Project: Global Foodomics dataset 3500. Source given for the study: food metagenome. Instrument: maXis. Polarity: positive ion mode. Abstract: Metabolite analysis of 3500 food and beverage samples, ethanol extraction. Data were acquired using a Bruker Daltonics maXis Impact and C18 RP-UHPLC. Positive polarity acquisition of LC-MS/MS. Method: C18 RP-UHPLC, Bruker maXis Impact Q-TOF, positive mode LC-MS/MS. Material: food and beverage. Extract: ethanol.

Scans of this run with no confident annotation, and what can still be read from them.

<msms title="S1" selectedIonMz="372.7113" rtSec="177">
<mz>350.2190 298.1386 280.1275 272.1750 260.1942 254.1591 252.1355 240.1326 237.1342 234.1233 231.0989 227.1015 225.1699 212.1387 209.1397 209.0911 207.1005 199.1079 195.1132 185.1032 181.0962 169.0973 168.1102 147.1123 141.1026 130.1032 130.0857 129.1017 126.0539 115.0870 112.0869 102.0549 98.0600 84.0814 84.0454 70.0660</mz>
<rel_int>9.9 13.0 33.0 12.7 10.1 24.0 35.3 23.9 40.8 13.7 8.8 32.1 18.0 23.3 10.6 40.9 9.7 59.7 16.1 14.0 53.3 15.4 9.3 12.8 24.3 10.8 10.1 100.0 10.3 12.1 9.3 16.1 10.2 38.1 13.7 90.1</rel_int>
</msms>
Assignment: By mass alone: 169.0973 C8H13N2O2+, 147.1123 C6H15N2O2+, 141.1026 C7H13N2O+, 115.0870 C5H11N2O+, 112.0869 C5H10N3+, 102.0549 C4H8NO2+, 98.0600 C5H8NO+, 84.0814 C5H10N+.

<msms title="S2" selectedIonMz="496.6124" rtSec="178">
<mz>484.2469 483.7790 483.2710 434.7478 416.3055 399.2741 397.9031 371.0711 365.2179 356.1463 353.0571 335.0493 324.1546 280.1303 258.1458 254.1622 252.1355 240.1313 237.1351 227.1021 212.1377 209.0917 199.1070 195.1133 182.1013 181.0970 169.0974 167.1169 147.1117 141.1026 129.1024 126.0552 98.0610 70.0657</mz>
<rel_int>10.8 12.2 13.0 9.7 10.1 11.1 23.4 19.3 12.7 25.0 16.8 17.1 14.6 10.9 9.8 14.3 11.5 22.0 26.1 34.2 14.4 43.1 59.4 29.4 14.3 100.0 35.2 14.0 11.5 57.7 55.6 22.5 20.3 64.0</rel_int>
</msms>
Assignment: By mass alone: 141.1026 C7H13N2O+, 129.1024 C6H13N2O+, 126.0552 C6H8NO2+, 70.0657 C4H8N+.

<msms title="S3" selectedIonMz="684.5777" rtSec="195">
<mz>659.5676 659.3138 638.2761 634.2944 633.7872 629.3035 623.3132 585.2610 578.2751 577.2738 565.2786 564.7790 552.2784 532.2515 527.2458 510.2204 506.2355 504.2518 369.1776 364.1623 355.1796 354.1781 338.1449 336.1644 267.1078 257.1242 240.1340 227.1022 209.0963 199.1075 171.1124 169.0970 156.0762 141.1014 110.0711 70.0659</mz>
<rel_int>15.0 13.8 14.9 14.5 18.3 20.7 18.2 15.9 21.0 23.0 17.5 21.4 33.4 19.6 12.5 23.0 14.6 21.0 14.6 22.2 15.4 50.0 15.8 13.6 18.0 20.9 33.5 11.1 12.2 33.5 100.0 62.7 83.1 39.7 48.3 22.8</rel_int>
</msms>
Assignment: By mass alone: 156.0762 C6H10N3O2+, 110.0711 C5H8N3+.

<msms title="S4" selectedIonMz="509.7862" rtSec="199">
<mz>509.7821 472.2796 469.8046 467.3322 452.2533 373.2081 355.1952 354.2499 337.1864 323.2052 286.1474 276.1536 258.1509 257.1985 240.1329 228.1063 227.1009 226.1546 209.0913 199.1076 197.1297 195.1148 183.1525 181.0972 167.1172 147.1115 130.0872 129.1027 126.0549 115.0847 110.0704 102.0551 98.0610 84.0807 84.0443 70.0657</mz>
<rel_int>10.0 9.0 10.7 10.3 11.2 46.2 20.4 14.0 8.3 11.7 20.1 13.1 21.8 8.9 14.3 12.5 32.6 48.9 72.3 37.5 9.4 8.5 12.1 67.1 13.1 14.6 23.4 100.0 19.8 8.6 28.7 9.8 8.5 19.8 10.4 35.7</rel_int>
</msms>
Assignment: By mass alone: 129.1027 C6H13N2O+, 126.0549 C6H8NO2+, 102.0551 C4H8NO2+, 84.0807 C5H10N+, 84.0443 C4H6NO+, 70.0657 C4H8N+.

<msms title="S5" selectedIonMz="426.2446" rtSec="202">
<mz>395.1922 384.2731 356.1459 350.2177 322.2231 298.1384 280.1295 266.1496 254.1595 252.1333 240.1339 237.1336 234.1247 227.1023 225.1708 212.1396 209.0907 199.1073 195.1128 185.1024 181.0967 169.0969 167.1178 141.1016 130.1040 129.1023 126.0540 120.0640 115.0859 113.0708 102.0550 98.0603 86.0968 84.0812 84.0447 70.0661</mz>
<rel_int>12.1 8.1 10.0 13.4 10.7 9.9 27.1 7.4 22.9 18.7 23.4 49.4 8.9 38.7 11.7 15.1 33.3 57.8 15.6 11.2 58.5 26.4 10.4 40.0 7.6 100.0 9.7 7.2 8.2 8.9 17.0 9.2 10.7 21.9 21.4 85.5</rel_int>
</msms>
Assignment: By mass alone: 167.1178 C9H15N2O+, 129.1023 C6H13N2O+, 115.0859 C5H11N2O+, 113.0708 C5H9N2O+, 102.0550 C4H8NO2+, 98.0603 C5H8NO+, 86.0968 C5H12N+, 84.0812 C5H10N+, 84.0447 C4H6NO+.

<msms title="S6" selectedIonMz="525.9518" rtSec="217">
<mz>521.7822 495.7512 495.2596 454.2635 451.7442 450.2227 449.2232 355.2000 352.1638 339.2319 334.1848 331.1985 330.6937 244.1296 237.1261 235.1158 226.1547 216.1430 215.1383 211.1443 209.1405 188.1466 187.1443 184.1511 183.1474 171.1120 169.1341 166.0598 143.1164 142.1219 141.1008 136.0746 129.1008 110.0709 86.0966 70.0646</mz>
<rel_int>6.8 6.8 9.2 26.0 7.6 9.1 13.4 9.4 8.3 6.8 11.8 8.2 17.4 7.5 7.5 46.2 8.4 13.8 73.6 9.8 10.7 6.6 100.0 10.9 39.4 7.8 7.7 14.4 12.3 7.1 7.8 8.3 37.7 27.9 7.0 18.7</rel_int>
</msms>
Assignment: By mass alone: 169.1341 C9H17N2O+, 110.0709 C5H8N3+, 86.0966 C5H12N+, 70.0646 C4H8N+.

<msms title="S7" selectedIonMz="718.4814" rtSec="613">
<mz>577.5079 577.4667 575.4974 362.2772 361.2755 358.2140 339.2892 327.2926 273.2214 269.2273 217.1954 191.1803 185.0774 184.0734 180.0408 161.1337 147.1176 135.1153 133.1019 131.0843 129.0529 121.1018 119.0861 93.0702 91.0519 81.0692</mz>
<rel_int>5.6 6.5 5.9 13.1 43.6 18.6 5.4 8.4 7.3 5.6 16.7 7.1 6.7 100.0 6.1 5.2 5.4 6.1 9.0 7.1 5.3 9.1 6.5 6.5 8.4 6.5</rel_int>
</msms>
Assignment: Ion formula probably C41H69NO7P+. Estimated probability 0.64.
Peak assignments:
m/z 81.0692 C6H9+
m/z 93.0702 C7H9+
m/z 119.0861 C9H11+
m/z 121.1018 C9H13+
m/z 133.1019 C10H13+
m/z 147.1176 C11H15+
m/z 184.0734 C5H15NO4P+
m/z 191.1803 C14H23+
m/z 217.1954 C16H25+
m/z 269.2273 C20H29+
m/z 273.2214 C19H29O+
m/z 339.2892 C21H39O3+
m/z 358.2140 C18H33NO4P+
